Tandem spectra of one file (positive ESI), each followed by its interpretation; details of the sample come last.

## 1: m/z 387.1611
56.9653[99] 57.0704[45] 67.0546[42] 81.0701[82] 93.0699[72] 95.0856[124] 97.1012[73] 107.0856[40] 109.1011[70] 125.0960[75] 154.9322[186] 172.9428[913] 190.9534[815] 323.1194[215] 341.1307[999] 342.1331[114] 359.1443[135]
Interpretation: By mass alone: 109.1011 C8H13+, 97.1012 C7H13+, 95.0856 C7H11+, 93.0699 C7H9+, 81.0701 C6H9+. No formula scored well. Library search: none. Eluted at 351 s.

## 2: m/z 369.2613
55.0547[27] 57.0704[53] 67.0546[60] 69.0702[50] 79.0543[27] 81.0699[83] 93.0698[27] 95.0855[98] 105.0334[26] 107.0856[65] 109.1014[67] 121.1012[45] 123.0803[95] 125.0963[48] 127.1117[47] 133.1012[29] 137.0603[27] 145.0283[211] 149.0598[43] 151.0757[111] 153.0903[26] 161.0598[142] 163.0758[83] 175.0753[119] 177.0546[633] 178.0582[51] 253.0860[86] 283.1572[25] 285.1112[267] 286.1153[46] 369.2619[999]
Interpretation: Ion formula C19H38NaO5+; adduct and structure open. Another ion of the same compound would help confirm this. Eluted at 339 s.

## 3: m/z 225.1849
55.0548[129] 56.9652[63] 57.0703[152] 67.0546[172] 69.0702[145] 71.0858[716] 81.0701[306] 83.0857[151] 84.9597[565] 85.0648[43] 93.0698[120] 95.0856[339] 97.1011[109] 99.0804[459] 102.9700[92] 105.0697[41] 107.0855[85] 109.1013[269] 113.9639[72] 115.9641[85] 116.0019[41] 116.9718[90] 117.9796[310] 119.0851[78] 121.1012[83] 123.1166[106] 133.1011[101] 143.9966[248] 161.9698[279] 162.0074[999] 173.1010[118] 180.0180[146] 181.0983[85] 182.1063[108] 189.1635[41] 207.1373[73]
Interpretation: Ion formula C14H25O2+; adduct and structure open. Another ion of the same compound would help confirm this. Estimated probability 0.98. Eluted at 338 s.
Peak assignments: 55.0548 C4H7+; 57.0703 C4H9+; 67.0546 C5H7+; 69.0702 C5H9+; 71.0858 C5H11+; 81.0701 C6H9+; 83.0857 C6H11+; 85.0648 C5H9O+; 93.0698 C7H9+; 95.0856 C7H11+; 97.1011 C7H13+; 99.0804 C6H11O+; 105.0697 C8H9+; 107.0855 C8H11+; 109.1013 C8H13+; 119.0851 C9H11+; 121.1012 C9H13+; 123.1166 C9H15+; 189.1635 C14H21+ loss of 2 H2O

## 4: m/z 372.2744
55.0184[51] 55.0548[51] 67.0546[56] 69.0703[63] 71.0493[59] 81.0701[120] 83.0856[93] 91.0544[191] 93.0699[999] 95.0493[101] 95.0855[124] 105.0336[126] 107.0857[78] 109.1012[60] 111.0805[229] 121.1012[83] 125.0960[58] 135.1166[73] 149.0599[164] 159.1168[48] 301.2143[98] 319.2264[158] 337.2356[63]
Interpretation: C20H38NO5+; most likely C20H34O5 as [M+NH4]+. No structure assigned. Estimated probability 0.82. Eluted at 341 s.
Peak assignments: 55.0184 C3H3O+; 55.0548 C4H7+; 67.0546 C5H7+; 69.0703 C5H9+; 71.0493 C4H7O+; 81.0701 C6H9+; 83.0856 C6H11+; 91.0544 C7H7+; 93.0699 C7H9+; 95.0493 C6H7O+; 95.0855 C7H11+; 105.0336 C7H5O+; 107.0857 C8H11+; 109.1012 C8H13+; 111.0805 C7H11O+; 121.1012 C9H13+; 125.0960 C8H13O+; 135.1166 C10H15+; 149.0599 C9H9O2+; 159.1168 C12H15+; 319.2264 C20H31O3+ loss of 2 H2O + NH3; 337.2356 C20H33O4+ loss of H2O + NH3

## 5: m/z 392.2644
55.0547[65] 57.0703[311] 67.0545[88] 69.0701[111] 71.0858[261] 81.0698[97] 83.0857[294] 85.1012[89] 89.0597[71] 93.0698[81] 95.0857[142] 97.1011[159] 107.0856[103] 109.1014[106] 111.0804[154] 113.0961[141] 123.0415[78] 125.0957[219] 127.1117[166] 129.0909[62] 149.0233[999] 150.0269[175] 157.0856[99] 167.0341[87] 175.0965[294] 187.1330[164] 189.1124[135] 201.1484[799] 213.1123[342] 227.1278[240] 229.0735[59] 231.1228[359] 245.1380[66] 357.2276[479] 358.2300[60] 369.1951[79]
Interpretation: Tentative composition C19H38NO7+. Eluted at 333 s.
Peak assignments: 55.0547 C4H7+; 57.0703 C4H9+; 67.0545 C5H7+; 69.0701 C5H9+; 71.0858 C5H11+; 81.0698 C6H9+; 83.0857 C6H11+; 85.1012 C6H13+; 89.0597 C4H9O2+; 93.0698 C7H9+; 95.0857 C7H11+; 97.1011 C7H13+; 107.0856 C8H11+; 109.1014 C8H13+; 111.0804 C7H11O+; 113.0961 C7H13O+; 125.0957 C8H13O+; 127.1117 C8H15O+; 129.0909 C7H13O2+; 149.0233 C8H5O3+; 157.0856 C8H13O3+; 167.0341 C8H7O4+; 175.0965 C8H15O4+; 187.1330 C10H19O3+; 189.1124 C9H17O4+; 201.1484 C11H21O3+; 213.1123 C11H17O4+; 231.1228 C11H19O5+; 245.1380 C12H21O5+; 357.2276 C19H33O6+ loss of H2O + NH3

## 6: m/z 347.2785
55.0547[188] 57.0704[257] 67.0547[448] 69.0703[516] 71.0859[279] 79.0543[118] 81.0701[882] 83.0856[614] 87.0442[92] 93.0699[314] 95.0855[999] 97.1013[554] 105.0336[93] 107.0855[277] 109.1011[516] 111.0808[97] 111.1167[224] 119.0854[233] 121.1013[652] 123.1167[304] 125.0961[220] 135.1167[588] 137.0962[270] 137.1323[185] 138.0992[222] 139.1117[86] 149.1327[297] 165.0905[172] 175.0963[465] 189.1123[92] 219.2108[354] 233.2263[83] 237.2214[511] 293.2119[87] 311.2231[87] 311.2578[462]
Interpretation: Probably MG 16:0;O, C19H38O5, as [M+H]+. Estimated probability 0.88. Eluted at 340 s.
Peak assignments: 55.0547 C4H7+; 57.0704 C4H9+; 67.0547 C5H7+; 69.0703 C5H9+; 71.0859 C5H11+; 79.0543 C6H7+; 81.0701 C6H9+; 83.0856 C6H11+; 87.0442 C4H7O2+; 93.0699 C7H9+; 95.0855 C7H11+; 97.1013 C7H13+; 105.0336 C7H5O+; 107.0855 C8H11+; 109.1011 C8H13+; 111.0808 C7H11O+; 111.1167 C8H15+; 119.0854 C9H11+; 121.1013 C9H13+; 123.1167 C9H15+; 125.0961 C8H13O+; 135.1167 C10H15+; 137.0962 C9H13O+; 137.1323 C10H17+; 139.1117 C9H15O+; 149.1327 C11H17+; 165.0905 C10H13O2+; 175.0963 C8H15O4+; 189.1123 C9H17O4+; 219.2108 C16H27+; 233.2263 C17H29+; 237.2214 C16H29O+; 311.2578 C19H35O3+ loss of 2 H2O

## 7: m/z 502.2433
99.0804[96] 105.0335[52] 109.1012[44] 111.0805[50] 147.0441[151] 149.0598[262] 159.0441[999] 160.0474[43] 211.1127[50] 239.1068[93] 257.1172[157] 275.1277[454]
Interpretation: Ranked ion formulas (unconfirmed): C27H36NO8+ (93% of fragment height). The first would be C27H32O8 as [M+NH4]+. If C27H36NO8+: peaks explained: 275.1277 C16H19O4+, 257.1172 C16H17O3+, 239.1068 C16H15O2+, 211.1127 C15H15O+, 159.0441 C10H7O2+, 149.0598 C9H9O2+, 147.0441 C9H7O2+, 111.0805 C7H11O+, 109.1012 C8H13+, 105.0335 C7H5O+, 99.0804 C6H11O+. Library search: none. Eluted at 351 s.

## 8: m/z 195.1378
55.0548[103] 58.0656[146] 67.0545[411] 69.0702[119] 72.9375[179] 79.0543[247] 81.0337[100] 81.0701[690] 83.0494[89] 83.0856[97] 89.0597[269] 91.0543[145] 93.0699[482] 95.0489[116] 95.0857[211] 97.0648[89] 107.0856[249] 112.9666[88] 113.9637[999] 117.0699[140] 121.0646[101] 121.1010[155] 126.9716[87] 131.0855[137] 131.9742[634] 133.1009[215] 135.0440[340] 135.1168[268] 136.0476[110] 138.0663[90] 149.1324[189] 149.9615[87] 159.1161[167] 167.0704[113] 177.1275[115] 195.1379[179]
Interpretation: Ion formula C12H19O2+; adduct and structure open. Estimated probability 1.00. Eluted at 340 s.
Peak assignments: 55.0548 C4H7+; 67.0545 C5H7+; 69.0702 C5H9+; 79.0543 C6H7+; 81.0337 C5H5O+; 81.0701 C6H9+; 83.0494 C5H7O+; 83.0856 C6H11+; 91.0543 C7H7+; 93.0699 C7H9+; 95.0489 C6H7O+; 95.0857 C7H11+; 97.0648 C6H9O+ loss of C6H10O; 107.0856 C8H11+ loss of C4H8O2; 117.0699 C9H9+ loss of C3H10O2; 121.0646 C8H9O+ loss of C4H10O; 121.1010 C9H13+ loss of C3H6O2; 131.0855 C10H11+ loss of C2H8O2; 133.1009 C10H13+ loss of C2H6O2; 135.1168 C10H15+ loss of C2H4O2; 149.1324 C11H17+ loss of CH2O2; 159.1161 C12H15+ loss of 2 H2O; 177.1275 C12H17O+ loss of H2O; 195.1379 C12H19O2+ (precursor)

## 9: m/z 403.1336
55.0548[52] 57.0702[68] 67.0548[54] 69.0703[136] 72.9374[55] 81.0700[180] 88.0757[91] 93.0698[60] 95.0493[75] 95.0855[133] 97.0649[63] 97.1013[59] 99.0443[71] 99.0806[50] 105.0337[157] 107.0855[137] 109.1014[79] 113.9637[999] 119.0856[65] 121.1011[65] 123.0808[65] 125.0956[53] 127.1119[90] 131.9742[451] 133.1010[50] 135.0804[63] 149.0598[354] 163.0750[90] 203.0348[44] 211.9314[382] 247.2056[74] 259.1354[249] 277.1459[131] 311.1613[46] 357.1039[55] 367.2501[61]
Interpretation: Probably not a sample metabolite as such: iron adduct ion, FeC16H31N2O4S+. A better scan would help confirm this. Estimated probability 0.73. Eluted at 349 s.

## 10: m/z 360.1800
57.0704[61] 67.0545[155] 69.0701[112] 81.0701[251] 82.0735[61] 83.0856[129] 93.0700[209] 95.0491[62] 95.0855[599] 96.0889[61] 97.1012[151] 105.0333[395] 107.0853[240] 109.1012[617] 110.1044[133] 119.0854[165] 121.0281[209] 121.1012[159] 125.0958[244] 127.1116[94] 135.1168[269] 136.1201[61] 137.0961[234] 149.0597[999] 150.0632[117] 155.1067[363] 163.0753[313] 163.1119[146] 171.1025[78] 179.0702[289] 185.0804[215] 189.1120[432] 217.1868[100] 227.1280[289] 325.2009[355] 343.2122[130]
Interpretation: Tentative composition C20H26NO5+. Estimated probability 0.61. Eluted at 342 s.
Peak assignments: 57.0704 C4H9+; 67.0545 C5H7+; 69.0701 C5H9+; 81.0701 C6H9+; 83.0856 C6H11+; 93.0700 C7H9+; 95.0491 C6H7O+; 95.0855 C7H11+; 97.1012 C7H13+; 105.0333 C7H5O+; 107.0853 C8H11+; 109.1012 C8H13+; 119.0854 C9H11+; 121.0281 C7H5O2+; 121.1012 C9H13+; 125.0958 C8H13O+; 127.1116 C8H15O+; 135.1168 C10H15+; 137.0961 C9H13O+; 149.0597 C9H9O2+; 155.1067 C9H15O2+; 163.0753 C10H11O2+; 163.1119 C11H15O+; 171.1025 C9H15O3+; 179.0702 C10H11O3+; 185.0804 C9H13O4+; 189.1120 C9H17O4+; 227.1280 C12H19O4+

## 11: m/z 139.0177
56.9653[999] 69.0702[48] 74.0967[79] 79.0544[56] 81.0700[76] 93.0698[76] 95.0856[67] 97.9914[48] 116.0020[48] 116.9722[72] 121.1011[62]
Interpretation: Probably not a sample metabolite as such: calcium adduct ion, CaC4H7N2O+. Estimated probability 0.79. Eluted at 330 s.

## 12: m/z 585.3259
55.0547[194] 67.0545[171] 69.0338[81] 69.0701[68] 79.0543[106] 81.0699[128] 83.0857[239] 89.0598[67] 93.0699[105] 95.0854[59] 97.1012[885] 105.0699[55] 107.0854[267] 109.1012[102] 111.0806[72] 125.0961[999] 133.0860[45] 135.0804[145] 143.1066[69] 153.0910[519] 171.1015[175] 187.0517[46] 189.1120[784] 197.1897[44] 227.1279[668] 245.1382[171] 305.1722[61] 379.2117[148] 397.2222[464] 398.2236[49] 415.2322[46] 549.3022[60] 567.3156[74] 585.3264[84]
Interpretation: Tentative composition C30H49O11+. Eluted at 335 s.
Peak assignments: 55.0547 C4H7+; 67.0545 C5H7+; 69.0338 C4H5O+; 69.0701 C5H9+; 79.0543 C6H7+; 81.0699 C6H9+; 83.0857 C6H11+; 89.0598 C4H9O2+; 93.0699 C7H9+; 95.0854 C7H11+; 97.1012 C7H13+; 105.0699 C8H9+; 107.0854 C8H11+; 109.1012 C8H13+; 111.0806 C7H11O+; 125.0961 C8H13O+; 133.0860 C6H13O3+; 135.0804 C9H11O+; 143.1066 C8H15O2+; 153.0910 C9H13O2+; 171.1015 C9H15O3+; 189.1120 C9H17O4+; 197.1897 C13H25O+; 227.1279 C12H19O4+; 245.1382 C12H21O5+; 379.2117 C21H31O6+; 397.2222 C21H33O7+; 415.2322 C21H35O8+; 567.3156 C30H47O10+ loss of H2O; 585.3264 C30H49O11+ (precursor)

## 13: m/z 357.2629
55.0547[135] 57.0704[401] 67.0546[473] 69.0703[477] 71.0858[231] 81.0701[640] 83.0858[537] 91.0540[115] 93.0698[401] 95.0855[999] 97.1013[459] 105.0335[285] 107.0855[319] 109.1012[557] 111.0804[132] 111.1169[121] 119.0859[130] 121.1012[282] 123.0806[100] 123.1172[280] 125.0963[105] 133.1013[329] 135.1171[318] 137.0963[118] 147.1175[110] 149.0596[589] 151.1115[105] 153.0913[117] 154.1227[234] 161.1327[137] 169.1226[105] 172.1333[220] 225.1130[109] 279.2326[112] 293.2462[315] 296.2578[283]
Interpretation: Precursor loses CH2O2 + H2O to 293.2462. By mass alone: 169.1226 C10H17O2+, 161.1327 C12H17+, 147.1175 C11H15+, 137.0963 C9H13O+, 135.1171 C10H15+, 133.1013 C10H13+, 125.0963 C8H13O+, 123.1172 C9H15+, 123.0806 C8H11O+, 121.1012 C9H13+, 119.0859 C9H11+, 111.1169 C8H15+, 109.1012 C8H13+, 107.0855 C8H11+, 97.1013 C7H13+, 95.0855 C7H11+, 93.0698 C7H9+, 91.0540 C7H7+, 83.0858 C6H11+, 81.0701 C6H9+, 71.0858 C5H11+, 69.0703 C5H9+, 67.0546 C5H7+, 57.0704 C4H9+, 55.0547 C4H7+. No formula scored well. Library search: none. Eluted at 350 s.

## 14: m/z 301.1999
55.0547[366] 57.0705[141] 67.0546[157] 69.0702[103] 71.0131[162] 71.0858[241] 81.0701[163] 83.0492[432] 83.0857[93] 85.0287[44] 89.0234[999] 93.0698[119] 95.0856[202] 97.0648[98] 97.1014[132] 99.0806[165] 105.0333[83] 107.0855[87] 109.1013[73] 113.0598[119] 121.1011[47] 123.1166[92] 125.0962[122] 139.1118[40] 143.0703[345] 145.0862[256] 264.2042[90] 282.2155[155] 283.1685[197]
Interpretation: Tentative composition C16H29O5+. A better scan would help confirm this. Estimated probability 0.61. Eluted at 334 s.
Peak assignments: 55.0547 C4H7+; 57.0705 C4H9+; 67.0546 C5H7+; 69.0702 C5H9+; 71.0131 C3H3O2+; 71.0858 C5H11+; 81.0701 C6H9+; 83.0492 C5H7O+; 83.0857 C6H11+; 85.0287 C4H5O2+; 89.0234 C3H5O3+; 93.0698 C7H9+; 95.0856 C7H11+; 97.0648 C6H9O+; 97.1014 C7H13+; 99.0806 C6H11O+; 105.0333 C7H5O+; 107.0855 C8H11+; 109.1013 C8H13+; 113.0598 C6H9O2+; 121.1011 C9H13+; 123.1166 C9H15+; 125.0962 C8H13O+; 139.1118 C9H15O+; 143.0703 C7H11O3+; 145.0862 C7H13O3+

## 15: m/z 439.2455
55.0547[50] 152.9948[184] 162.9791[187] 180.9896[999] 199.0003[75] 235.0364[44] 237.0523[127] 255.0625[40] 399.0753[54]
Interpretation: C20H40O8P+; most likely C20H39O8P as [M+H]+. No structure assigned. Estimated probability 0.79. Eluted at 349 s.
Possible structures for C20H39O8P [M+H]+ (probability): CCCCOC(=O)C(CC(=O)OCCCCO)P(=O)(OCCCC)OCCCC (in silico): 12%; CCCCOC(=O)C(CC(=O)OCC(O)CC)P(=O)(OCCCC)OCCCC (in silico): 3%; not listed: 85%
Peak assignments: 55.0547 C4H7+; 152.9948 C3H6O5P+; 162.9791 C4H4O5P+; 180.9896 C4H6O6P+; 199.0003 C4H8O7P+; 235.0364 C8H12O6P+; 237.0523 C8H14O6P+; 255.0625 C8H16O7P+

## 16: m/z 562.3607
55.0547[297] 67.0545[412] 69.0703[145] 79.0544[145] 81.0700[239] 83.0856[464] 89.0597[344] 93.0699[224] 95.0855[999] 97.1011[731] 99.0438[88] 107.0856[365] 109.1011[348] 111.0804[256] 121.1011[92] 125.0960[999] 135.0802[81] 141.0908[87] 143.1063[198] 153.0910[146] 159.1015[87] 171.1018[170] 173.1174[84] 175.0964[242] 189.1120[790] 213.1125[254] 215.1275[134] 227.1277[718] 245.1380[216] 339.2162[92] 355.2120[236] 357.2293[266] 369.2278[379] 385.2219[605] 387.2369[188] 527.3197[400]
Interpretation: Tentative composition C28H52NO10+. Eluted at 338 s.
Peak assignments: 55.0547 C4H7+; 67.0545 C5H7+; 69.0703 C5H9+; 79.0544 C6H7+; 81.0700 C6H9+; 83.0856 C6H11+; 89.0597 C4H9O2+; 93.0699 C7H9+; 95.0855 C7H11+; 97.1011 C7H13+; 99.0438 C5H7O2+; 107.0856 C8H11+; 109.1011 C8H13+; 111.0804 C7H11O+; 121.1011 C9H13+; 125.0960 C8H13O+; 135.0802 C9H11O+; 141.0908 C8H13O2+; 143.1063 C8H15O2+; 153.0910 C9H13O2+; 159.1015 C8H15O3+; 171.1018 C9H15O3+; 173.1174 C9H17O3+; 175.0964 C8H15O4+; 189.1120 C9H17O4+; 213.1125 C11H17O4+; 215.1275 C11H19O4+; 227.1277 C12H19O4+; 245.1380 C12H21O5+; 339.2162 C19H31O5+; 355.2120 C19H31O6+; 357.2293 C19H33O6+; 369.2278 C20H33O6+; 385.2219 C20H33O7+; 387.2369 C20H35O7+; 527.3197 C28H47O9+ loss of H2O + NH3

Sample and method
Organism: Homo sapiens
Acquired on: Q Exactive
Method: C18 RP-UHPLC Q Exactive positive
Dose: 1 mg feces
Material: feces
Study: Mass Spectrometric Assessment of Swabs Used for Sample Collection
